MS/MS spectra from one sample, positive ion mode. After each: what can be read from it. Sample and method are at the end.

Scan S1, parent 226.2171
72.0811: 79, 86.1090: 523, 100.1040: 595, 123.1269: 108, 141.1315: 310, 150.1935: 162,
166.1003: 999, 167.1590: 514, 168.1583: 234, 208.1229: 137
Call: Ion formula probably C14H28NO+. This scan alone may not settle the call. Retention time: 1940 s.

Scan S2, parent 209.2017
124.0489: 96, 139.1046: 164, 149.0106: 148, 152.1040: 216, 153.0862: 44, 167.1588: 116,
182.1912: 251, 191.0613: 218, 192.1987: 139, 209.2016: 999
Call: Reads as siloxane background ion. This scan alone may not settle the call. Confidence 0.93. Retention time: 1960 s.

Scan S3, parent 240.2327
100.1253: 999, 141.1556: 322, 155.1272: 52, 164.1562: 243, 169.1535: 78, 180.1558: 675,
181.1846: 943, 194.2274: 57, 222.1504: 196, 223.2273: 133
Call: Ion formula probably C15H30NO+. This scan alone may not settle the call. Retention time: 1977 s.

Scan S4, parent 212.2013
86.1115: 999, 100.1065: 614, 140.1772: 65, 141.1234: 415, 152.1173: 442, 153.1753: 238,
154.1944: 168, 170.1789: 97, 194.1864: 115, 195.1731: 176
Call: Ion formula probably C13H26NO+. Much of the strong signal is not assigned to this ion. Retention time: 1998 s.

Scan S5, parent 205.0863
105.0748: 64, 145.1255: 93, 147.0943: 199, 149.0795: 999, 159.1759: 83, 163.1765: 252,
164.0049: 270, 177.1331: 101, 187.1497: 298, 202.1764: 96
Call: Ion formula probably C12H13O3+. This scan alone may not settle the call. Much of the strong signal is not assigned to this ion. Retention time: 1999 s.

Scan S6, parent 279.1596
149.0239: 999 [C8H5O3+ (loss of C8H18O)], 279.1564: 65 [precursor]
Call: [M+H]+ of C16H22O4; a weak lead is Dibutyl phthalate, CCCCOC(=O)c1ccccc1C(=O)OCCCC or something close to it. Likely class: Benzene and substituted derivatives. Confidence 0.52. Retention time: 1968 s.
Chance of each structure for C16H22O4 [M+H]+: Dibutyl phthalate, CCCCOC(=O)c1ccccc1C(=O)OCCCC: 52%; Diisobutyl phthalate, CC(C)COC(=O)c1ccccc1C(=O)OCC(C)C: 6%; Octyl hydrogen phthalate, CCCCCCCCOC(=O)c1ccccc1C(=O)O: 6%; other: 36%

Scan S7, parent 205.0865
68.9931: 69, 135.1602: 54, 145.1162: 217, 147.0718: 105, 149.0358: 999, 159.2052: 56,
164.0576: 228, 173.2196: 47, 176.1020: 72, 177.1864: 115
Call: Ion formula probably C12H13O3+. This scan alone may not settle the call. Much of the strong signal is not assigned to this ion. Retention time: 1953 s.

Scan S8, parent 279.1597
116.0770: 21, 149.0239: 999 [C8H5O3+ (loss of C8H18O)], 279.1556: 72
Call: Ion C16H23O4+, likely [M+H]+ of C16H22O4; structure open. Confidence 0.83. Retention time: 2036 s.
Chance of each structure for C16H22O4 [M+H]+: Dibutyl phthalate, CCCCOC(=O)c1ccccc1C(=O)OCCCC: 34%; Diisobutyl phthalate, CC(C)COC(=O)c1ccccc1C(=O)OCC(C)C: 6%; Octyl hydrogen phthalate, CCCCCCCCOC(=O)c1ccccc1C(=O)O: 6%; other: 54%

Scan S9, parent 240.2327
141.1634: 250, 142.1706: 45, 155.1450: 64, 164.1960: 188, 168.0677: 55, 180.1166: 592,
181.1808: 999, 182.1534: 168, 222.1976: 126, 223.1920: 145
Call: Ion formula probably C15H30NO+. This scan alone may not settle the call. Retention time: 2010 s.

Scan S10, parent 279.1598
149.0238: 999 [C8H5O3+ (loss of C8H18O)], 279.1561: 58
Call: Ion C16H23O4+, likely [M+H]+ of C16H22O4; structure open. Likely class: Benzene and substituted derivatives. Confidence 0.83. Retention time: 1990 s.
Chance of each structure for C16H22O4 [M+H]+: Dibutyl phthalate, CCCCOC(=O)c1ccccc1C(=O)OCCCC: 34%; Diisobutyl phthalate, CC(C)COC(=O)c1ccccc1C(=O)OCC(C)C: 7%; Octyl hydrogen phthalate, CCCCCCCCOC(=O)c1ccccc1C(=O)O: 6%; other: 53%

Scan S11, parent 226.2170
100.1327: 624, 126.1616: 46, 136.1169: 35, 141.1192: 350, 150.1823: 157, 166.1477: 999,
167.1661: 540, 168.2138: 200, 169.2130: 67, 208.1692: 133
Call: Ion formula probably C14H28NO+. This scan alone may not settle the call. Retention time: 1997 s.

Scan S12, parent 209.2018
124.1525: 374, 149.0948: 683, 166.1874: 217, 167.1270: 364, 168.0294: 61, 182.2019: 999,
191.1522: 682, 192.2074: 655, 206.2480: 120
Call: Ion formula probably C13H25N2+. This scan alone may not settle the call. Retention time: 1938 s.

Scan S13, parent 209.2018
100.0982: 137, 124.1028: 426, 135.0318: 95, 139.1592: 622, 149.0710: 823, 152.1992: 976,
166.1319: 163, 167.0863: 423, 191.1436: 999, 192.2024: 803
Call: Ion formula probably C13H25N2+. This scan alone may not settle the call. Retention time: 2017 s.

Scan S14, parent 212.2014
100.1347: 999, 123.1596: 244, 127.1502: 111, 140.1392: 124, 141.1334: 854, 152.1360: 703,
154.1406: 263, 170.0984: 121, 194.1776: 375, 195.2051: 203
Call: Ion formula probably C13H26NO+. Retention time: 1930 s.

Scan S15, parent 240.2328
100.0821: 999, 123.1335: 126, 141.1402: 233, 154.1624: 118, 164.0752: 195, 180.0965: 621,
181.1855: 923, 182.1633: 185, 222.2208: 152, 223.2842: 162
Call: Ion formula probably C15H30NO+. Retention time: 2034 s.

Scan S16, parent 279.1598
149.0239: 999 [C8H5O3+ (loss of C8H18O)], 219.1863: 21, 279.1571: 67 [precursor]
Call: Ion C16H23O4+, likely [M+H]+ of C16H22O4; structure open. Confidence 0.74. Retention time: 1922 s.
Chance of each structure for C16H22O4 [M+H]+: Diisobutyl phthalate, CC(C)COC(=O)c1ccccc1C(=O)OCC(C)C: 30%; Dibutyl phthalate, CCCCOC(=O)c1ccccc1C(=O)OCCCC: 7%; Octyl hydrogen phthalate, CCCCCCCCOC(=O)c1ccccc1C(=O)O: 6%; other: 57%

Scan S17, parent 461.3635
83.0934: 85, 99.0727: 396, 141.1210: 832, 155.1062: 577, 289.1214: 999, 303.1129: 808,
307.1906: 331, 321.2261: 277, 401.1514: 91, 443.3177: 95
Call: Ion formula probably C29H49O4+. Much of the strong signal is not assigned to this ion. Retention time: 1920 s.

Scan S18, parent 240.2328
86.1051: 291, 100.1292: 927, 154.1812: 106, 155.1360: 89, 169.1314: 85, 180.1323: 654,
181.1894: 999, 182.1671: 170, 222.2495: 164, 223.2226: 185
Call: Ion formula probably C15H30NO+. This scan alone may not settle the call. Retention time: 1943 s.

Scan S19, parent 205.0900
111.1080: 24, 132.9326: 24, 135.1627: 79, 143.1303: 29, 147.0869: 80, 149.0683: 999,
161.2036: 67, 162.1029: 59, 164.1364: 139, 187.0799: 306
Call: Losses from the precursor: H2O to 187.0799. Retention time: 2011 s.

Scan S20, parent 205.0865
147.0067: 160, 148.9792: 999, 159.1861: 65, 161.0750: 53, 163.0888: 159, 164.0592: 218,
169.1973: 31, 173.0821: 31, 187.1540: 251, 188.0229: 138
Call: Ion formula probably C12H13O3+. This scan alone may not settle the call. Much of the strong signal is not assigned to this ion. Retention time: 2023 s.

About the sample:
Organism or sample type: Homo sapiens
Mass spectrometer: LTQ Velos ETD
Sample metadata: material: cerebrospinal fluid; method: LC-MS/MS lipidomics, positive mode; clinical group: reference population, no known metabolic disease
Data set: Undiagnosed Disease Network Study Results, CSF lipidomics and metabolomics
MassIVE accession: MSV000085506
